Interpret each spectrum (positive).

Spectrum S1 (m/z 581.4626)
133.0871 (100), 144.0779 (50), 166.0880 (30), 177.1116 (74), 199.1317 (44, C11H19O3+), 221.1400 (41), 283.2641 (52, C18H35O2+), 311.2940 (52, C20H39O2+), 377.2191 (41)
Tentative composition C31H65O9+. A better scan would help confirm this. tR 10.0 min.
Chance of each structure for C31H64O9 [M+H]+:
CCCCCCCCCCCCCCCOCCOCCOCCOCCOCCOCCOCCOCCO 35%
not listed 65%

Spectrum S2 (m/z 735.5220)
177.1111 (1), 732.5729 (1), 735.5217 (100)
Ion formula C37H76NaO12+; adduct and structure open. Another ion of the same compound would help confirm this. tR 9.9 min.

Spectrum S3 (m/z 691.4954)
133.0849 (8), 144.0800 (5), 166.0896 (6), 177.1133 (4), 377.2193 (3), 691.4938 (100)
Likely formula C35H72O11 ([M+Na]+, ion C35H72NaO11+). A better scan would help confirm this. tR 9.9 min.
Chance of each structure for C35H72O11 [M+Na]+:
CCCCCCCCCCCCCCCOCCOCCOCCOCCOCCOCCOCCOCCOCCOCCO 32%
CCCCCCCCCCCCCOCCOCCOCCOCCOCCOCCOCCOCCOCCOCCOCC 6%
CCCCCCCCCCCCOCC(C)OCC(C)OCC(C)OCCOCCOCCOCCOCCOCCOCCO 3%
not listed 59%

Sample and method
Source given for the study: Homo sapiens
Acquired on: maXis
Preparation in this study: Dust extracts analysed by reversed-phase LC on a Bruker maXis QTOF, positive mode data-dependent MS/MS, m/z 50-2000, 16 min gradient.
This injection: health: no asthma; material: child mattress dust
Title: Mattress Dust
Accession: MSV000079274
